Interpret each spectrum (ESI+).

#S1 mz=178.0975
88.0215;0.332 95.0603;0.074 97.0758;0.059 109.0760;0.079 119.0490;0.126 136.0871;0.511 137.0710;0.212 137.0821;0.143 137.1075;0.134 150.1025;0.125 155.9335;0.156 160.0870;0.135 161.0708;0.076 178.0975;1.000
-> The ion is C9H12N3O+. A better scan would help confirm this. Estimated probability 0.91. Elutes at 9.7 min.
Peak formulas, by exact mass: 95.0603 C5H7N2+ loss of C4H5NO; 97.0758 C5H9N2+ loss of C4H3NO; 109.0760 C6H9N2+ loss of C3H3NO; 119.0490 C8H7O+ loss of CH5N3; 136.0871 C7H10N3+ loss of C2H2O; 137.0710 C7H9N2O+ loss of C2H3N; 150.1025 C8H12N3+ loss of CO; 160.0870 C9H10N3+ loss of H2O; 161.0708 C9H9N2O+ loss of NH3; 178.0975 precursor

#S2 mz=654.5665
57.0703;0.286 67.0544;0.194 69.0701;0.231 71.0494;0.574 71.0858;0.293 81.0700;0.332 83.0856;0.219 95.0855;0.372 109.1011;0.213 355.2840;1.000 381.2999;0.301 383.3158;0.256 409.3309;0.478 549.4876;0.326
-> Tentative composition C39H76NO6+. Elutes at 9.7 min.
Peak formulas, by exact mass: 57.0703 C4H9+; 67.0544 C5H7+; 69.0701 C5H9+; 71.0494 C4H7O+; 71.0858 C5H11+; 81.0700 C6H9+; 83.0856 C6H11+; 95.0855 C7H11+; 109.1011 C8H13+; 355.2840 C21H39O4+; 381.2999 C23H41O4+; 383.3158 C23H43O4+; 409.3309 C25H45O4+; 549.4876 C35H65O4+

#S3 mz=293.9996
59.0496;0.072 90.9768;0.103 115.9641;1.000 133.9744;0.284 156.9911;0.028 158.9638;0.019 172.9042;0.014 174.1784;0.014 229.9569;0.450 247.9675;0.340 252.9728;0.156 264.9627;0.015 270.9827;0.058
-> Likely inorganic or metal-containing ion. Estimated probability 0.80. Elutes at 9.7 min.

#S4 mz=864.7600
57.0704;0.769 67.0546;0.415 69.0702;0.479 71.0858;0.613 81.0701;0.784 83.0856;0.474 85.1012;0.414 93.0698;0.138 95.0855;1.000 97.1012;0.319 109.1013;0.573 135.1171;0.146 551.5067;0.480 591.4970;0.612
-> Small ions: 135.1171 C10H15+, 109.1013 C8H13+, 97.1012 C7H13+, 95.0855 C7H11+, 93.0698 C7H9+, 85.1012 C6H13+, 83.0856 C6H11+, 81.0701 C6H9+, 71.0858 C5H11+, 69.0702 C5H9+, 67.0546 C5H7+, 57.0704 C4H9+. Elutes at 9.7 min.

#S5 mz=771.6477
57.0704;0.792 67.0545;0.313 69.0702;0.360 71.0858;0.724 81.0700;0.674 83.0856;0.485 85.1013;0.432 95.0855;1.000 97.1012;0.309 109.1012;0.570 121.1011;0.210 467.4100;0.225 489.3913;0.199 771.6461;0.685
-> C47H88NaO6+; most likely C47H88O6 as [M+Na]+. No structure assigned. Estimated probability 0.78. Elutes at 9.7 min.
Peak formulas, by exact mass: 57.0704 C4H9+; 67.0545 C5H7+; 69.0702 C5H9+; 71.0858 C5H11+; 81.0700 C6H9+; 83.0856 C6H11+; 85.1013 C6H13+; 95.0855 C7H11+; 97.1012 C7H13+; 109.1012 C8H13+; 121.1011 C9H13+; 467.4100 C29H55O4+; 489.3913 C29H54NaO4+; 771.6461 precursor

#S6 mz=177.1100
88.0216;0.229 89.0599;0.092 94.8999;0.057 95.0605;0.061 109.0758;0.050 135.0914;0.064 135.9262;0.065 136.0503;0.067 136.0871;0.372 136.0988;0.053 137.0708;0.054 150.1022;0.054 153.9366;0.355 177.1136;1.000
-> Small ions: 109.0758 C6H9N2+, 95.0605 C5H7N2+. Elutes at 9.7 min.

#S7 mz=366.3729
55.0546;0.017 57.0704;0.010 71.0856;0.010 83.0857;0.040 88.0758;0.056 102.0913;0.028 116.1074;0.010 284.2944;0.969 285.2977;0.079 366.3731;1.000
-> Likely N-cyclohexyloctadecanamide, CCCCCCCCCCCCCCCCCC(=O)NC1CCCCC1 or a close isomer (C24H47NO, [M+H]+). Estimated probability 0.78. Elutes at 9.7 min.
Peak formulas, by exact mass: 83.0857 C6H11+; 88.0758 C4H10NO+; 284.2944 C18H38NO+ loss of C6H10; 366.3731 precursor
Chance of each structure for C24H47NO [M+H]+: N-cyclohexyloctadecanamide, CCCCCCCCCCCCCCCCCC(=O)NC1CCCCC1 (0.78); none of these (0.22)

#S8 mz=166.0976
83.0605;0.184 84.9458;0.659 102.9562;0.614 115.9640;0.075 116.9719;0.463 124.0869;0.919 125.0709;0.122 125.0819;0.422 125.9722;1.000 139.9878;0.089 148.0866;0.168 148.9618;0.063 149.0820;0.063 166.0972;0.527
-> C8H12N3O+; most likely C8H11N3O as [M+H]+. No structure assigned. Much of the strong signal is not assigned to this ion. Elutes at 9.8 min.

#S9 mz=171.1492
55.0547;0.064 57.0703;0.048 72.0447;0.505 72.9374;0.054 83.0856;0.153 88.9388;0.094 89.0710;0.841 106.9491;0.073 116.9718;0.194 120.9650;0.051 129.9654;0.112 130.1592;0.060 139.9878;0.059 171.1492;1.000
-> Tentatively 3-Cyclohexyl-1,1-dimethylurea, CN(C)C(=O)NC1CCCCC1 (C9H18N2O, [M+H]+). Estimated probability 0.53. Elutes at 9.8 min.
Peak formulas, by exact mass: 55.0547 C4H7+; 57.0703 C4H9+; 72.0447 C3H6NO+ loss of C6H13N; 83.0856 C6H11+ loss of C3H8N2O; 89.0710 C3H9N2O+ loss of C6H10; 171.1492 precursor
Chance of each structure for C9H18N2O [M+H]+: 3-Cyclohexyl-1,1-dimethylurea, CN(C)C(=O)NC1CCCCC1 (0.53); none of these (0.47)

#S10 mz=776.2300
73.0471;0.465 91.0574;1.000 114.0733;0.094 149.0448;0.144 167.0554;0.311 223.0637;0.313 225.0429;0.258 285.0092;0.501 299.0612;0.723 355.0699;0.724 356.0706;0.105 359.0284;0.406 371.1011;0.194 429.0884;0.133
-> Likely siloxane background ion. Estimated probability 0.95. Elutes at 9.8 min.

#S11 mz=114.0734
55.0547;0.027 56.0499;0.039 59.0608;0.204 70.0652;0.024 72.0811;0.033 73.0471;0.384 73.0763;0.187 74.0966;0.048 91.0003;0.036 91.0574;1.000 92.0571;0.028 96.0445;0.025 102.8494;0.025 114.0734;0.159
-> Not annotated. Elutes at 9.8 min.

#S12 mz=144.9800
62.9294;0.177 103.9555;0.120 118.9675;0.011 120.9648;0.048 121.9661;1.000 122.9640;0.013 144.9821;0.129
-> Likely inorganic or metal-containing ion. A better scan would help confirm this. Estimated probability 0.72. Elutes at 9.9 min.

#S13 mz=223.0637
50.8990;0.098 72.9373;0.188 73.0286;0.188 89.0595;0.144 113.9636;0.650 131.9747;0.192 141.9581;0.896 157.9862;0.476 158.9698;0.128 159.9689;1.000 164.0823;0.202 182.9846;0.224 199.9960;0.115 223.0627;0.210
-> Probably not a sample metabolite as such: iron adduct ion, FeC8H18NONa+. Estimated probability 0.70. Elutes at 9.9 min.

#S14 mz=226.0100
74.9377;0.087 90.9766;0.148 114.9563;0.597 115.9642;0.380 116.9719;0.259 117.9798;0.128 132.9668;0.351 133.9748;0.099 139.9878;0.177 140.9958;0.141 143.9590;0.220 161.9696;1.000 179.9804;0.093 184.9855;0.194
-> Likely inorganic or metal-containing ion. Estimated probability 0.80. Elutes at 9.9 min.

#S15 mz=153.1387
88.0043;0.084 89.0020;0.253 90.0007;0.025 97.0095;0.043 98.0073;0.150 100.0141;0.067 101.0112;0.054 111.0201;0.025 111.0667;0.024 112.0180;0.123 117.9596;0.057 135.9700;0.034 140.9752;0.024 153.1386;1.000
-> The ion is C9H17N2+. Another ion of the same compound would help confirm this. Elutes at 9.9 min.

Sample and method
MS platform: Q Exactive
Study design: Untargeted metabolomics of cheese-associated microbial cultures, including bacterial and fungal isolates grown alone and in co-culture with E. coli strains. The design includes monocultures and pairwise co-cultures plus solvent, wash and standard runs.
Run type: blank
Method: C18 RP-UHPLC positive, Q Exactive
Data set: cheese cultures - Jan 2018
Repository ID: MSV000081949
